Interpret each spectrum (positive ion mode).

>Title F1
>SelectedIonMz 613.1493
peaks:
97.0284	647 (C5H5O2+)
112.0505	141 (C4H6N3O+)
136.0619	1000 (C5H6N5+)
152.0570	238 (C5H6N5O+)
218.8345	68
246.1990	64
348.0697	162
462.0999	189
521.2683	63
Annotation: Likely formula C20H25N10O11P ([M+H]+, ion C20H26N10O11P+). Likely class: Purine nucleotides. Observed at 66 s.
Structure candidates for C20H25N10O11P [M+H]+, most likely first: Nc1nc2c(ncn2C2OC(CO)C(OP(=O)(O)OCC3OC(n4cnc5c(N)ncnc54)C(O)C3O)C2O)c(=O)[nH]1 (0.14); Nc1nc2c(ncn2C2OC(CO)C(O)C2OP(=O)(O)OCC2OC(n3cnc4c(N)ncnc43)C(O)C2O)c(=O)[nH]1 (0.10); Nc1nc2c(ncn2C2OC(COP(=O)(O)OC3C(CO)OC(n4cnc5c(N)ncnc54)C3O)C(O)C2O)c(=O)[nH]1 (0.08); not listed (0.68)

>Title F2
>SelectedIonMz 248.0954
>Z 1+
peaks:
79.0541	135 (C6H7+)
81.0697	303 (C6H9+)
86.0056	230 (C3H4NS+)
86.9898	135 (C3H3OS+)
97.0105	371 (C5H5S+)
98.0965	132 (C6H12N+)
132.0114	499 (C4H6NO2S+)
132.9952	217 (C4H5O3S+)
231.0689	236 (C10H15O4S+ loss of NH3)
248.0948	1000 (C10H18NO4S+ (precursor))
Annotation: Likely formula C10H17NO4S ([M+H]+, ion C10H18NO4S+). Likely class: Carboxylic acids and derivatives. Observed at 199 s.
Structure candidates for C10H17NO4S [M+H]+, most likely first: 2-(5-carboxypentyl)-1,3-thiazolidine-4-carboxylic acid, O=C(O)CCCCCC1NC(C(=O)O)CS1 (0.38); CCCCC(C(=O)O)C1NC(C(=O)O)CS1 (in silico) (0.06); CC(C)CC(C(=O)O)C1NC(C(=O)O)CS1 (in silico) (0.03); not listed (0.53)

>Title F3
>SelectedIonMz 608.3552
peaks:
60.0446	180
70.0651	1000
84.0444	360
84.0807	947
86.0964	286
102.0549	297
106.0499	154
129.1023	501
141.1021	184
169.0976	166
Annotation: Fragments with one fitting formula: 169.0976 C8H13N2O2+, 141.1021 C7H13N2O+, 129.1023 C6H13N2O+, 106.0499 C3H8NO3+, 102.0549 C4H8NO2+, 86.0964 C5H12N+, 84.0807 C5H10N+, 84.0444 C4H6NO+, 70.0651 C4H8N+, 60.0446 C2H6NO+. Often a marker: 86.0964 (leucine or isoleucine immonium), 84.0807 (lysine or pipecolate immonium), 84.0444 (glutamate or glutamine fragment); isomers are possible. Candidate ion formulas, none certain: C31H50N3O9+ (100% of fragment height). Observed at 200 s.

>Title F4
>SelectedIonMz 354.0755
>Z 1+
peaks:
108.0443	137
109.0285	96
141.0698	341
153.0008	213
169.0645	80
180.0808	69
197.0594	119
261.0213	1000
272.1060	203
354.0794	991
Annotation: Candidate ion formulas, none certain: C14H16N3O6S+ (79% of fragment height). The first would be C14H15N3O6S as [M+H]+. Under C14H16N3O6S+: peaks explained: 261.0213 C13H9O4S+, 153.0008 C7H5O2S+, 141.0698 C11H9+, 109.0285 C6H5O2+, 108.0443 C6H6NO+. Observed at 249 s.

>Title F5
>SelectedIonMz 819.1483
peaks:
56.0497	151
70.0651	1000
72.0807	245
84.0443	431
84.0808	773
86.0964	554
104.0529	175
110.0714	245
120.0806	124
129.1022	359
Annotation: Fragments with one fitting formula: 129.1022 C6H13N2O+, 120.0806 C8H10N+, 110.0714 C5H8N3+, 86.0964 C5H12N+, 84.0808 C5H10N+, 84.0443 C4H6NO+, 72.0807 C4H10N+, 70.0651 C4H8N+, 56.0497 C3H6N+. Often a marker: 110.0714 (histidine immonium), 86.0964 (leucine or isoleucine immonium), 84.0808 (lysine or pipecolate immonium); isomers are possible. Observed at 262 s.

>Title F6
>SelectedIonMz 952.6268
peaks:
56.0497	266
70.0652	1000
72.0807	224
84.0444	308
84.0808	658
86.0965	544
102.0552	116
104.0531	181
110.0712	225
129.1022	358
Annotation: Fragments with one fitting formula: 129.1022 C6H13N2O+, 110.0712 C5H8N3+, 102.0552 C4H8NO2+, 86.0965 C5H12N+, 84.0808 C5H10N+, 84.0444 C4H6NO+, 72.0807 C4H10N+, 70.0652 C4H8N+, 56.0497 C3H6N+. Often a marker: 110.0712 (histidine immonium), 86.0965 (leucine or isoleucine immonium), 84.0808 (lysine or pipecolate immonium); isomers are possible. Observed at 264 s.

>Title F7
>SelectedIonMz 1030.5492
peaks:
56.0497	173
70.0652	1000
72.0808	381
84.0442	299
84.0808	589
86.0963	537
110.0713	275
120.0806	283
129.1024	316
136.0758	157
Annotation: Fragments with one fitting formula: 136.0758 C8H10NO+, 129.1024 C6H13N2O+, 120.0806 C8H10N+, 110.0713 C5H8N3+, 86.0963 C5H12N+, 84.0808 C5H10N+, 84.0442 C4H6NO+, 72.0808 C4H10N+, 70.0652 C4H8N+, 56.0497 C3H6N+. Often a marker: 136.0758 (tyrosine immonium), 120.0806 (phenylalanine immonium), 110.0713 (histidine immonium); isomers are possible. Observed at 289 s.

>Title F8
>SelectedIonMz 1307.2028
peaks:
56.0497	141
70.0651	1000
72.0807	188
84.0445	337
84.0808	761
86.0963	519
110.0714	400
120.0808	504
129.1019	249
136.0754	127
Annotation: Fragments with one fitting formula: 136.0754 C8H10NO+, 129.1019 C6H13N2O+, 120.0808 C8H10N+, 110.0714 C5H8N3+, 86.0963 C5H12N+, 84.0808 C5H10N+, 84.0445 C4H6NO+, 72.0807 C4H10N+, 70.0651 C4H8N+, 56.0497 C3H6N+. Often a marker: 120.0808 (phenylalanine immonium), 110.0714 (histidine immonium), 86.0963 (leucine or isoleucine immonium); isomers are possible. Observed at 290 s.

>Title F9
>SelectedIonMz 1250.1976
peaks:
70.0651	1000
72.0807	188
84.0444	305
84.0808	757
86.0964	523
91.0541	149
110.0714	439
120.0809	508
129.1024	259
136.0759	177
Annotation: Fragments with one fitting formula: 136.0759 C8H10NO+, 129.1024 C6H13N2O+, 120.0809 C8H10N+, 110.0714 C5H8N3+, 91.0541 C7H7+, 86.0964 C5H12N+, 84.0808 C5H10N+, 84.0444 C4H6NO+, 72.0807 C4H10N+, 70.0651 C4H8N+. Often a marker: 136.0759 (tyrosine immonium), 120.0809 (phenylalanine immonium), 110.0714 (histidine immonium); isomers are possible. Observed at 290 s.

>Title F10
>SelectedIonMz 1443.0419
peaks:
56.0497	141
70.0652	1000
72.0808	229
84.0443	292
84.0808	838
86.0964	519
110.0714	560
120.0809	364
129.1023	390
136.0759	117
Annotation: Fragments with one fitting formula: 136.0759 C8H10NO+, 129.1023 C6H13N2O+, 120.0809 C8H10N+, 110.0714 C5H8N3+, 86.0964 C5H12N+, 84.0808 C5H10N+, 84.0443 C4H6NO+, 72.0808 C4H10N+, 70.0652 C4H8N+, 56.0497 C3H6N+. Often a marker: 120.0809 (phenylalanine immonium), 110.0714 (histidine immonium), 86.0964 (leucine or isoleucine immonium); isomers are possible. Observed at 291 s.

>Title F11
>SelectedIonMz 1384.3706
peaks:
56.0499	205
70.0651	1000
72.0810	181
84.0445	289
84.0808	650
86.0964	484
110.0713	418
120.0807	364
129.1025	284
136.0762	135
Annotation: Fragments with one fitting formula: 136.0762 C8H10NO+, 129.1025 C6H13N2O+, 120.0807 C8H10N+, 110.0713 C5H8N3+, 86.0964 C5H12N+, 84.0808 C5H10N+, 84.0445 C4H6NO+, 72.0810 C4H10N+, 70.0651 C4H8N+, 56.0499 C3H6N+. Often a marker: 120.0807 (phenylalanine immonium), 110.0713 (histidine immonium), 86.0964 (leucine or isoleucine immonium); isomers are possible. Observed at 291 s.

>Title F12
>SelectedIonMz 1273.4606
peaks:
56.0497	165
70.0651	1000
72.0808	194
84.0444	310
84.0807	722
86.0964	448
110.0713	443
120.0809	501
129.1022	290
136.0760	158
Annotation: Fragments with one fitting formula: 136.0760 C8H10NO+, 129.1022 C6H13N2O+, 120.0809 C8H10N+, 110.0713 C5H8N3+, 86.0964 C5H12N+, 84.0807 C5H10N+, 84.0444 C4H6NO+, 72.0808 C4H10N+, 70.0651 C4H8N+, 56.0497 C3H6N+. Often a marker: 136.0760 (tyrosine immonium), 120.0809 (phenylalanine immonium), 110.0713 (histidine immonium); isomers are possible. Observed at 292 s.

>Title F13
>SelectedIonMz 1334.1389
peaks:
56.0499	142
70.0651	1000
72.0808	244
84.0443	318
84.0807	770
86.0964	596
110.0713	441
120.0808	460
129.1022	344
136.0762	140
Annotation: Fragments with one fitting formula: 136.0762 C8H10NO+, 129.1022 C6H13N2O+, 120.0808 C8H10N+, 110.0713 C5H8N3+, 86.0964 C5H12N+, 84.0807 C5H10N+, 84.0443 C4H6NO+, 72.0808 C4H10N+, 70.0651 C4H8N+, 56.0499 C3H6N+. Often a marker: 120.0808 (phenylalanine immonium), 110.0713 (histidine immonium), 86.0964 (leucine or isoleucine immonium); isomers are possible. Observed at 292 s.

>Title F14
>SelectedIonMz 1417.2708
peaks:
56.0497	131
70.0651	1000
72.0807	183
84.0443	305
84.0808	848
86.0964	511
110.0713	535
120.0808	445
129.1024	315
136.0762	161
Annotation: Fragments with one fitting formula: 136.0762 C8H10NO+, 129.1024 C6H13N2O+, 120.0808 C8H10N+, 110.0713 C5H8N3+, 86.0964 C5H12N+, 84.0808 C5H10N+, 84.0443 C4H6NO+, 72.0807 C4H10N+, 70.0651 C4H8N+, 56.0497 C3H6N+. Often a marker: 136.0762 (tyrosine immonium), 120.0808 (phenylalanine immonium), 110.0713 (histidine immonium); isomers are possible. Observed at 292 s.

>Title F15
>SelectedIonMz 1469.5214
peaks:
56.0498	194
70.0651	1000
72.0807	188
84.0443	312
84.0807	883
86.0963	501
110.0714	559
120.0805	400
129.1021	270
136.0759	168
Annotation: Fragments with one fitting formula: 136.0759 C8H10NO+, 129.1021 C6H13N2O+, 120.0805 C8H10N+, 110.0714 C5H8N3+, 86.0963 C5H12N+, 84.0807 C5H10N+, 84.0443 C4H6NO+, 72.0807 C4H10N+, 70.0651 C4H8N+, 56.0498 C3H6N+. Often a marker: 136.0759 (tyrosine immonium), 120.0805 (phenylalanine immonium), 110.0714 (histidine immonium); isomers are possible. Observed at 293 s.

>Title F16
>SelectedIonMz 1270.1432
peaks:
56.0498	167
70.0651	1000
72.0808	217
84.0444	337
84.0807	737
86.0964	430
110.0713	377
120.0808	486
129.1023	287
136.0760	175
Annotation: Fragments with one fitting formula: 136.0760 C8H10NO+, 129.1023 C6H13N2O+, 120.0808 C8H10N+, 110.0713 C5H8N3+, 86.0964 C5H12N+, 84.0807 C5H10N+, 84.0444 C4H6NO+, 72.0808 C4H10N+, 70.0651 C4H8N+, 56.0498 C3H6N+. Often a marker: 136.0760 (tyrosine immonium), 120.0808 (phenylalanine immonium), 110.0713 (histidine immonium); isomers are possible. Observed at 293 s.

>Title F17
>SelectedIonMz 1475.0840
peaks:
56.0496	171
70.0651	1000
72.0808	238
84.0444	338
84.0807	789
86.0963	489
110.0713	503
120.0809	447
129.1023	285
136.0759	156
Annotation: Fragments with one fitting formula: 136.0759 C8H10NO+, 129.1023 C6H13N2O+, 120.0809 C8H10N+, 110.0713 C5H8N3+, 86.0963 C5H12N+, 84.0807 C5H10N+, 84.0444 C4H6NO+, 72.0808 C4H10N+, 70.0651 C4H8N+, 56.0496 C3H6N+. Often a marker: 136.0759 (tyrosine immonium), 120.0809 (phenylalanine immonium), 110.0713 (histidine immonium); isomers are possible. Observed at 294 s.

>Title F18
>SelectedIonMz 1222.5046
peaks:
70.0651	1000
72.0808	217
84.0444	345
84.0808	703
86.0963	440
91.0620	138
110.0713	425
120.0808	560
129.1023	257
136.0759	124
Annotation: Fragments with one fitting formula: 136.0759 C8H10NO+, 129.1023 C6H13N2O+, 120.0808 C8H10N+, 110.0713 C5H8N3+, 86.0963 C5H12N+, 84.0808 C5H10N+, 84.0444 C4H6NO+, 72.0808 C4H10N+, 70.0651 C4H8N+. Often a marker: 120.0808 (phenylalanine immonium), 110.0713 (histidine immonium), 86.0963 (leucine or isoleucine immonium); isomers are possible. Observed at 295 s.

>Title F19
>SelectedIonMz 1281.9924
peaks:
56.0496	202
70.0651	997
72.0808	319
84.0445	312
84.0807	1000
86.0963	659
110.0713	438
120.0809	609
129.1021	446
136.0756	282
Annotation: Fragments with one fitting formula: 136.0756 C8H10NO+, 129.1021 C6H13N2O+, 120.0809 C8H10N+, 110.0713 C5H8N3+, 86.0963 C5H12N+, 84.0807 C5H10N+, 84.0445 C4H6NO+, 72.0808 C4H10N+, 70.0651 C4H8N+, 56.0496 C3H6N+. Often a marker: 136.0756 (tyrosine immonium), 120.0809 (phenylalanine immonium), 110.0713 (histidine immonium); isomers are possible. Observed at 295 s.

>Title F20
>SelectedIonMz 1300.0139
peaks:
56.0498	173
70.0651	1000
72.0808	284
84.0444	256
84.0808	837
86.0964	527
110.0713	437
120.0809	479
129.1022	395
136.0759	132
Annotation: Fragments with one fitting formula: 136.0759 C8H10NO+, 129.1022 C6H13N2O+, 120.0809 C8H10N+, 110.0713 C5H8N3+, 86.0964 C5H12N+, 84.0808 C5H10N+, 84.0444 C4H6NO+, 72.0808 C4H10N+, 70.0651 C4H8N+, 56.0498 C3H6N+. Often a marker: 120.0809 (phenylalanine immonium), 110.0713 (histidine immonium), 86.0964 (leucine or isoleucine immonium); isomers are possible. Observed at 295 s.

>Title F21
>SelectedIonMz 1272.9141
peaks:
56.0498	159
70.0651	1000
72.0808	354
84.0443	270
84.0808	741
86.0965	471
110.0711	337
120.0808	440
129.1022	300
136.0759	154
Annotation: Fragments with one fitting formula: 136.0759 C8H10NO+, 129.1022 C6H13N2O+, 120.0808 C8H10N+, 110.0711 C5H8N3+, 86.0965 C5H12N+, 84.0808 C5H10N+, 84.0443 C4H6NO+, 72.0808 C4H10N+, 70.0651 C4H8N+, 56.0498 C3H6N+. Often a marker: 136.0759 (tyrosine immonium), 120.0808 (phenylalanine immonium), 110.0711 (histidine immonium); isomers are possible. Observed at 296 s.

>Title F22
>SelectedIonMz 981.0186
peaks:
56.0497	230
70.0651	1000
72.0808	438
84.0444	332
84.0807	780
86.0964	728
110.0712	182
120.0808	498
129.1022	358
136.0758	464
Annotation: Fragments with one fitting formula: 136.0758 C8H10NO+, 129.1022 C6H13N2O+, 120.0808 C8H10N+, 110.0712 C5H8N3+, 86.0964 C5H12N+, 84.0807 C5H10N+, 84.0444 C4H6NO+, 72.0808 C4H10N+, 70.0651 C4H8N+, 56.0497 C3H6N+. Often a marker: 136.0758 (tyrosine immonium), 120.0808 (phenylalanine immonium), 110.0712 (histidine immonium); isomers are possible. Observed at 297 s.

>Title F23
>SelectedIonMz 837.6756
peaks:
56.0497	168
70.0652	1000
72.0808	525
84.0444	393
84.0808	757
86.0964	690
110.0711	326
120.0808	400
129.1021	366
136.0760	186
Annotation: Fragments with one fitting formula: 136.0760 C8H10NO+, 129.1021 C6H13N2O+, 120.0808 C8H10N+, 110.0711 C5H8N3+, 86.0964 C5H12N+, 84.0808 C5H10N+, 84.0444 C4H6NO+, 72.0808 C4H10N+, 70.0652 C4H8N+, 56.0497 C3H6N+. Often a marker: 136.0760 (tyrosine immonium), 120.0808 (phenylalanine immonium), 110.0711 (histidine immonium); isomers are possible. Observed at 297 s.

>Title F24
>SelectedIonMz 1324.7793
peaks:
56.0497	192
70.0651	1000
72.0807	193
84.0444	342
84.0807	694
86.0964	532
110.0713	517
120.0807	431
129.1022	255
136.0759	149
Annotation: Fragments with one fitting formula: 136.0759 C8H10NO+, 129.1022 C6H13N2O+, 120.0807 C8H10N+, 110.0713 C5H8N3+, 86.0964 C5H12N+, 84.0807 C5H10N+, 84.0444 C4H6NO+, 72.0807 C4H10N+, 70.0651 C4H8N+, 56.0497 C3H6N+. Often a marker: 120.0807 (phenylalanine immonium), 110.0713 (histidine immonium), 86.0964 (leucine or isoleucine immonium); isomers are possible. Observed at 297 s.

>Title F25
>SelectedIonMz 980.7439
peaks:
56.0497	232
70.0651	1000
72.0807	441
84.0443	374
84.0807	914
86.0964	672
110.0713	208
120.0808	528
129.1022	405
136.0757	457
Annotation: Fragments with one fitting formula: 136.0757 C8H10NO+, 129.1022 C6H13N2O+, 120.0808 C8H10N+, 110.0713 C5H8N3+, 86.0964 C5H12N+, 84.0807 C5H10N+, 84.0443 C4H6NO+, 72.0807 C4H10N+, 70.0651 C4H8N+, 56.0497 C3H6N+. Often a marker: 136.0757 (tyrosine immonium), 120.0808 (phenylalanine immonium), 110.0713 (histidine immonium); isomers are possible. Observed at 298 s.

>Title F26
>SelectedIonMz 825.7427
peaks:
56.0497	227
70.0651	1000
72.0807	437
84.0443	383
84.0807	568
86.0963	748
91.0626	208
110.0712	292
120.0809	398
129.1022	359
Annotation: Fragments with one fitting formula: 129.1022 C6H13N2O+, 120.0809 C8H10N+, 110.0712 C5H8N3+, 86.0963 C5H12N+, 84.0807 C5H10N+, 84.0443 C4H6NO+, 72.0807 C4H10N+, 70.0651 C4H8N+, 56.0497 C3H6N+. Often a marker: 120.0809 (phenylalanine immonium), 110.0712 (histidine immonium), 86.0963 (leucine or isoleucine immonium); isomers are possible. Observed at 299 s.

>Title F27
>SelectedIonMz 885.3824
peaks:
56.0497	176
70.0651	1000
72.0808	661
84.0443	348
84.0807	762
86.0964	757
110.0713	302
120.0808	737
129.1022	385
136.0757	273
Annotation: Fragments with one fitting formula: 136.0757 C8H10NO+, 129.1022 C6H13N2O+, 120.0808 C8H10N+, 110.0713 C5H8N3+, 86.0964 C5H12N+, 84.0807 C5H10N+, 84.0443 C4H6NO+, 72.0808 C4H10N+, 70.0651 C4H8N+, 56.0497 C3H6N+. Often a marker: 136.0757 (tyrosine immonium), 120.0808 (phenylalanine immonium), 110.0713 (histidine immonium); isomers are possible. Observed at 300 s.

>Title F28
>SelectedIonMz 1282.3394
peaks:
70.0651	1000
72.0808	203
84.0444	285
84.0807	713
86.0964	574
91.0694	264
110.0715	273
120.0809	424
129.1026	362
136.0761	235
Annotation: Fragments with one fitting formula: 136.0761 C8H10NO+, 129.1026 C6H13N2O+, 120.0809 C8H10N+, 110.0715 C5H8N3+, 86.0964 C5H12N+, 84.0807 C5H10N+, 84.0444 C4H6NO+, 72.0808 C4H10N+, 70.0651 C4H8N+. Often a marker: 136.0761 (tyrosine immonium), 120.0809 (phenylalanine immonium), 110.0715 (histidine immonium); isomers are possible. Observed at 300 s.

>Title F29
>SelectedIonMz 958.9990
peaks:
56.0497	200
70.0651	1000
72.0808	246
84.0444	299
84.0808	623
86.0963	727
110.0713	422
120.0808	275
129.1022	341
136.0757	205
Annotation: Fragments with one fitting formula: 136.0757 C8H10NO+, 129.1022 C6H13N2O+, 120.0808 C8H10N+, 110.0713 C5H8N3+, 86.0963 C5H12N+, 84.0808 C5H10N+, 84.0444 C4H6NO+, 72.0808 C4H10N+, 70.0651 C4H8N+, 56.0497 C3H6N+. Often a marker: 136.0757 (tyrosine immonium), 120.0808 (phenylalanine immonium), 110.0713 (histidine immonium); isomers are possible. Observed at 301 s.

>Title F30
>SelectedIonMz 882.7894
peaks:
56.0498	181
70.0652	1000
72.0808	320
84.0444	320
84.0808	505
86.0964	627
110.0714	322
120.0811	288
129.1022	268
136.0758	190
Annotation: Fragments with one fitting formula: 136.0758 C8H10NO+, 129.1022 C6H13N2O+, 120.0811 C8H10N+, 110.0714 C5H8N3+, 86.0964 C5H12N+, 84.0808 C5H10N+, 84.0444 C4H6NO+, 72.0808 C4H10N+, 70.0652 C4H8N+, 56.0498 C3H6N+. Often a marker: 136.0758 (tyrosine immonium), 120.0811 (phenylalanine immonium), 110.0714 (histidine immonium); isomers are possible. Observed at 301 s.

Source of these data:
Source: Mus musculus
Instrument: Q Exactive
Sample: extract: 70% methanol; material: ileum
Project: BAAT knockout mouse metabolome
